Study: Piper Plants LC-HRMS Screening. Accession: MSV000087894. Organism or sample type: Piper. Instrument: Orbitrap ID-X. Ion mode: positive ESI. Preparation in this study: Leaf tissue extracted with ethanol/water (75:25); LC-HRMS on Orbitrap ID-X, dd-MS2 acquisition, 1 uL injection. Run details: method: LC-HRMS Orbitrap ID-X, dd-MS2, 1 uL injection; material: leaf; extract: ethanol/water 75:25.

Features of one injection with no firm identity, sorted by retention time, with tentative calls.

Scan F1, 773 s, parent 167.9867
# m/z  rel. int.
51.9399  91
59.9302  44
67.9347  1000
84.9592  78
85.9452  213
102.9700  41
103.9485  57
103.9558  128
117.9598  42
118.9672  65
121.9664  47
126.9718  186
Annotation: Likely inorganic or metal-containing ion.

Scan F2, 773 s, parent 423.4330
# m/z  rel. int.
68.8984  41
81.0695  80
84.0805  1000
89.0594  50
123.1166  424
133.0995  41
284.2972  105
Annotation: Likely N-(2,2,6,6-tetramethylpiperidin-4-yl)octadecanamide, CCCCCCCCCCCCCCCCCC(=O)NC1CC(C)(C)NC(C)(C)C1 or a close isomer (C27H54N2O, [M+H]+). Likely class: Fatty Acyls.
Peak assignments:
  123.1166 C9H15+
  84.0805 C5H10N+
  81.0695 C6H9+
Chance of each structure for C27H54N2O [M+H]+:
  N-(2,2,6,6-tetramethylpiperidin-4-yl)octadecanamide, CCCCCCCCCCCCCCCCCC(=O)NC1CC(C)(C)NC(C)(C)C1 (71%)
  other (29%)

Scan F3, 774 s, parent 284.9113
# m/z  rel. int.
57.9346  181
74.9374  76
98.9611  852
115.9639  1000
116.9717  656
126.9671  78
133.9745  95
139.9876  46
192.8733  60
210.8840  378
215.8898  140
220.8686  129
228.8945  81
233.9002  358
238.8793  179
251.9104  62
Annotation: Likely inorganic or metal-containing ion.

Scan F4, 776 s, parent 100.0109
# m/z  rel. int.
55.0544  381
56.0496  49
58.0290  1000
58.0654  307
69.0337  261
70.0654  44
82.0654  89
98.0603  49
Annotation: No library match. Formula: undetermined.

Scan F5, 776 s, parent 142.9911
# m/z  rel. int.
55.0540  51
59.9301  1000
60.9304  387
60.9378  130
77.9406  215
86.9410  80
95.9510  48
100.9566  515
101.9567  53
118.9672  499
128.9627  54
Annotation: Likely inorganic or metal-containing ion.

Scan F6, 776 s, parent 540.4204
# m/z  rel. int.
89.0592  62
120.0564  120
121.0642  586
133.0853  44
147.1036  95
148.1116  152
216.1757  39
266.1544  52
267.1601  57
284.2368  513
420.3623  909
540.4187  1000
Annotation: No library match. Formula: undetermined. Fragments with one fitting formula: 148.1116 C10H14N+, 121.0642 C8H9O+, 89.0592 C4H9O2+.

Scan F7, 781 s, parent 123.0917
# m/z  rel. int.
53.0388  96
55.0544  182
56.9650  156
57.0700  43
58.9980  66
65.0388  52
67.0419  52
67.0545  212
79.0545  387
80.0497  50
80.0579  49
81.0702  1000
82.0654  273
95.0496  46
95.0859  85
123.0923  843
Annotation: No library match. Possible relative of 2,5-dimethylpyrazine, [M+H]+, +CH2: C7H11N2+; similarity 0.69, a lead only. Candidate ion formulas, none certain: C7H11N2+ 0.74. Top candidate: [M+H]+ of C7H10N2. Under C7H11N2+: assigned ions: 82.0654 C5H8N+, 81.0702 C6H9+, 80.0497 C5H6N+, 79.0545 C6H7+, 67.0545 C5H7+, 65.0388 C5H5+, 57.0700 C4H9+, 55.0544 C4H7+, 53.0388 C4H5+.

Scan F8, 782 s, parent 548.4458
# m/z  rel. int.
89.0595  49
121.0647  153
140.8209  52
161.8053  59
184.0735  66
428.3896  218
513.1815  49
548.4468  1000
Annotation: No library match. Formula: undetermined. Fragments with one fitting formula: 121.0647 C8H9O+, 89.0595 C4H9O2+. Often a marker: 89.0595 (polyethylene glycol unit); isomers are possible.

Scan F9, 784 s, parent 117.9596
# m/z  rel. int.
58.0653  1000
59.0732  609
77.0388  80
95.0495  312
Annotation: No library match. Formula: undetermined.

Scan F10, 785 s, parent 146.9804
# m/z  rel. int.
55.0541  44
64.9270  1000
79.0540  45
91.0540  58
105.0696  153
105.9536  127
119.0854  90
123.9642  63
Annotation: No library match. Formula: undetermined.

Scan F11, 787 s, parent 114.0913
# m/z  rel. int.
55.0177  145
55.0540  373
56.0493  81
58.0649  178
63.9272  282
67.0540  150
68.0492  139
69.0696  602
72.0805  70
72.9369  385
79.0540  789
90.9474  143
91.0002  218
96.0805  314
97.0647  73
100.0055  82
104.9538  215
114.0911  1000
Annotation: C6H12NO+; most likely C6H11NO as [M+H]+. No structure assigned.
Peak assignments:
  114.0911 precursor
  97.0647 C6H9O+ (loss of NH3)
  96.0805 C6H10N+ (loss of H2O)
  79.0540 C6H7+ (loss of H2O + NH3)
  72.0805 C4H10N+ (loss of C2H2O)
  69.0696 C5H9+ (loss of CH3NO)
  68.0492 C4H6N+ (loss of C2H6O)
  67.0540 C5H7+ (loss of CH5NO)
  58.0649 C3H8N+ (loss of C3H4O)
  56.0493 C3H6N+ (loss of C3H6O)
  55.0540 C4H7+ (loss of C2H5NO)
  55.0177 C3H3O+ (loss of C3H9N)
Chance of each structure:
  Caprolactam, OC1=NCCCCC1 as [M+H]+ (12%)
  Aminocaproic acid, NCCCCCC(=O)O as [M+H-H2O]+ (4%)
  Leucine, CC(C)CC(N)C(=O)O as [M+H-H2O]+ (4%)
  3-iminohexan-2-one, CCCC(=N)C(C)=O as [M+H]+ (3%)
  other (77%)

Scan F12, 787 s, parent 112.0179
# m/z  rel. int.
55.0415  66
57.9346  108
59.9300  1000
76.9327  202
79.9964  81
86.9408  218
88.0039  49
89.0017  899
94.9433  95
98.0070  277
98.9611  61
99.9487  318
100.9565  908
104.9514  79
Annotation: Likely inorganic or metal-containing ion.

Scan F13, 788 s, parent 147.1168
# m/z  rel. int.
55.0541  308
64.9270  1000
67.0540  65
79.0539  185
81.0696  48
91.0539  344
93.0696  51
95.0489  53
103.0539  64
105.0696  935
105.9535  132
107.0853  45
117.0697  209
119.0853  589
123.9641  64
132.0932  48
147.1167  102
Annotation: Composition C11H15+; not identified further.
Peak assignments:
  147.1167 precursor
  119.0853 C9H11+ (loss of C2H4)
  117.0697 C9H9+ (loss of C2H6)
  107.0853 C8H11+ (loss of C3H4)
  105.0696 C8H9+ (loss of C3H6)
  103.0539 C8H7+ (loss of C3H8)
  93.0696 C7H9+ (loss of C4H6)
  91.0539 C7H7+ (loss of C4H8)
  81.0696 C6H9+ (loss of C5H6)
  79.0539 C6H7+ (loss of C5H8)
  67.0540 C5H7+ (loss of C6H8)
  55.0541 C4H7+ (loss of C7H8)

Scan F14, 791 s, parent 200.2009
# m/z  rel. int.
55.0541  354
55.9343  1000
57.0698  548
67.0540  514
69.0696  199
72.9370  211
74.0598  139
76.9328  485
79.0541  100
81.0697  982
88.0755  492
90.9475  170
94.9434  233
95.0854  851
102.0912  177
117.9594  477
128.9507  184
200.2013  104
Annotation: C12H26NO+; most likely C12H25NO as [M+H]+. No structure assigned.
Peak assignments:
  200.2013 precursor
  102.0912 C5H12NO+ (loss of C7H14)
  95.0854 C7H11+ (loss of C5H15NO)
  88.0755 C4H10NO+ (loss of C8H16)
  81.0697 C6H9+ (loss of C6H17NO)
  79.0541 C6H7+ (loss of C6H19NO)
  74.0598 C3H8NO+ (loss of C9H18)
  69.0696 C5H9+ (loss of C7H17NO)
  67.0540 C5H7+ (loss of C7H19NO)
  57.0698 C4H9+ (loss of C8H17NO)
  55.0541 C4H7+ (loss of C8H19NO)
Chance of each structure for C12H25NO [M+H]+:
  Dodecanamide, CCCCCCCCCCCC(N)=O (21%)
  other (79%)

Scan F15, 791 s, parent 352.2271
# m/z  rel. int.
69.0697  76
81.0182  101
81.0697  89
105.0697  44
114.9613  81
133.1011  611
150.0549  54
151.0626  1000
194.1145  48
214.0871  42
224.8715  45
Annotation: C23H30NO2+; most likely C23H29NO2 as [M+H]+. No structure assigned.
Peak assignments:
  151.0626 C8H9NO2+•
  150.0549 C8H8NO2+
  133.1011 C10H13+
  105.0697 C8H9+
  81.0697 C6H9+
  69.0697 C5H9+

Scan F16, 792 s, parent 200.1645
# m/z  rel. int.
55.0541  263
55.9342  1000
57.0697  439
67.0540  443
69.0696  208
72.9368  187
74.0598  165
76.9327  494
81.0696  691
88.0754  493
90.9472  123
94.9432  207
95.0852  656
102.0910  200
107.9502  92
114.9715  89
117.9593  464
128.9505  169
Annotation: Ion formula probably C11H22NO2+.
Peak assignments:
  95.0852 C7H11+ (loss of C4H11NO2)
  81.0696 C6H9+ (loss of C5H13NO2)
  69.0696 C5H9+ (loss of C6H13NO2)
  67.0540 C5H7+ (loss of C6H15NO2)
  57.0697 C4H9+ (loss of C7H13NO2)
  55.0541 C4H7+ (loss of C7H15NO2)

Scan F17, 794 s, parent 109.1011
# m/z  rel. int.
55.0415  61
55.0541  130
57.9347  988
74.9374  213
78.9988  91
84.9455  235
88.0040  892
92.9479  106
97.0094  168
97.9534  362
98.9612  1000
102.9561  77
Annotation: Composition C8H13+; not identified further. This scan alone may not settle the call. Much of the strong signal is not assigned to this ion.

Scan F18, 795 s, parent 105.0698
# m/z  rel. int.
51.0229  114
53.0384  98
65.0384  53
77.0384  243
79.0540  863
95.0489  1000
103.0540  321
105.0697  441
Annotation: Composition C8H9+; not identified further.

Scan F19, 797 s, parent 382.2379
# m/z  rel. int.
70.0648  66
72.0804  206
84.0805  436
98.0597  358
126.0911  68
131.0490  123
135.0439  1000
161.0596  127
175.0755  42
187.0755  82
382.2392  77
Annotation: [M+H]+ of C24H31NO3; a weak lead is O=C(C=CC=CCCCCCCC=Cc1ccc2c(c1)OCO2)N1CCCC1 or something close to it.
Peak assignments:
  382.2392 precursor
  187.0755 C12H11O2+ (loss of C12H21NO)
  175.0755 C11H11O2+
  161.0596 C10H9O2+
  135.0439 C8H7O2+
  131.0490 C9H7O+
  126.0911 C7H12NO+
  98.0597 C5H8NO+
  84.0805 C5H10N+
  72.0804 C4H10N+
  70.0648 C4H8N+
Chance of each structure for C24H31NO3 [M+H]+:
  O=C(C=CC=CCCCCCCC=Cc1ccc2c(c1)OCO2)N1CCCC1 (16%)
  CC(C)CNC(=O)C=CC=CC=CCCCCC=Cc1ccc2c(c1)OCO2 (in silico) (4%)
  other (80%)

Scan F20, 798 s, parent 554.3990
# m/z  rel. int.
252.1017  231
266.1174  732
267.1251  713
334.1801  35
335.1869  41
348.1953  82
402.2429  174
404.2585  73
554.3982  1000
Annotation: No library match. Candidate ion formulas, none certain: C38H52NO2+ 0.81. Under C38H52NO2+: peaks explained: 404.2585 C27H34NO2+, 402.2429 C27H32NO2+, 348.1953 C23H26NO2+, 334.1801 C22H24NO2+, 266.1174 C17H16NO2+, 252.1017 C16H14NO2+.

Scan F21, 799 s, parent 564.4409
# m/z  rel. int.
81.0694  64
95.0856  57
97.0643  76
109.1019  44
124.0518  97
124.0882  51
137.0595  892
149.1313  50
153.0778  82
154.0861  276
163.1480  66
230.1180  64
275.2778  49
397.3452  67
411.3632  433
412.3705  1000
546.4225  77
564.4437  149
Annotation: Ion formula probably C37H58NO3+.
Peak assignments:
  564.4437 precursor
  412.3705 C29H48O+•
  397.3452 C28H45O+ (loss of C9H13NO2)
  230.1180 C14H16NO2+
  163.1480 C12H19+
  154.0861 C8H12NO2+
  149.1313 C11H17+
  137.0595 C8H9O2+
  109.1019 C8H13+
  97.0643 C6H9O+
  95.0856 C7H11+
  81.0694 C6H9+

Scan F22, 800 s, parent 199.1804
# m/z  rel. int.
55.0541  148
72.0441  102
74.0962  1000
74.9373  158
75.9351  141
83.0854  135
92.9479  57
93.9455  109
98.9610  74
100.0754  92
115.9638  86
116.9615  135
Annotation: Ion formula probably C11H23N2O+. The call may need more than this one scan.
Peak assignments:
  100.0754 C5H10NO+ (loss of C6H13N)
  83.0854 C6H11+ (loss of C5H12N2O)
  74.0962 C4H12N+ (loss of C7H11NO)
  72.0441 C3H6NO+ (loss of C8H17N)
  55.0541 C4H7+ (loss of C7H16N2O)
Chance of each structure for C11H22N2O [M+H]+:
  3-cyclohexyl-1,1-diethylurea, CCN(CC)C(=O)NC1CCCCC1 (14%)
  other (86%)

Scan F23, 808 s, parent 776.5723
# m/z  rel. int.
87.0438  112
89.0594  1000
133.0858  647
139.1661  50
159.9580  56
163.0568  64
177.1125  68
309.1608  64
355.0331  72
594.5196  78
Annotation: Ion formula probably C38H82NO14+.
Peak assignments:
  177.1125 C8H17O4+
  133.0858 C6H13O3+
  89.0594 C4H9O2+
  87.0438 C4H7O2+
Chance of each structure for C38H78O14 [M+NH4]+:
  CCCCCCCCCCCCOCCOCCOCCOCCOCCOCCOCCOCCOCCOCCOCCOCCOCCO (42%)
  other (58%)

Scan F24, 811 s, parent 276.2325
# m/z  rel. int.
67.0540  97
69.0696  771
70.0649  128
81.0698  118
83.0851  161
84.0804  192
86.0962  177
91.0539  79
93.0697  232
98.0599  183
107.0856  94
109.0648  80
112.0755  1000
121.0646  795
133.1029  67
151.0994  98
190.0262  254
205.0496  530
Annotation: Ion formula probably C18H30NO+.
Peak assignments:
  121.0646 C8H9O+ (loss of C10H21N)
  112.0755 C6H10NO+ (loss of C12H20)
  109.0648 C7H9O+ (loss of C11H21N)
  107.0856 C8H11+ (loss of C10H19NO)
  98.0599 C5H8NO+ (loss of C13H22)
  93.0697 C7H9+ (loss of C11H21NO)
  91.0539 C7H7+ (loss of C11H23NO)
  86.0962 C5H12N+ (loss of C13H18O)
  84.0804 C5H10N+ (loss of C13H20O)
  83.0851 C6H11+ (loss of C12H19NO)
  81.0698 C6H9+ (loss of C12H21NO)
  70.0649 C4H8N+
  69.0696 C5H9+
  67.0540 C5H7+

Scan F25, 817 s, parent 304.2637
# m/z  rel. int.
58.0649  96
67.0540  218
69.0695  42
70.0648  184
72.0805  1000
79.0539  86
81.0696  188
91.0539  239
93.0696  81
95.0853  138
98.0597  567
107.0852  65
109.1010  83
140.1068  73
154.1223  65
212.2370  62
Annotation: Tentatively the lipid FA 16:3 amide of pyrrolidine (C20H33NO, [M+H]+).
Peak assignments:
  212.2370 C14H30N+ (loss of C6H4O)
  154.1223 C9H16NO+ (loss of C11H18)
  140.1068 C8H14NO+ (loss of C12H20)
  109.1010 C8H13+ (loss of C12H21NO)
  107.0852 C8H11+ (loss of C12H23NO)
  98.0597 C5H8NO+
  95.0853 C7H11+
  93.0696 C7H9+
  91.0539 C7H7+
  81.0696 C6H9+
  79.0539 C6H7+
  72.0805 C4H10N+
  70.0648 C4H8N+
  69.0695 C5H9+
  67.0540 C5H7+
  58.0649 C3H8N+
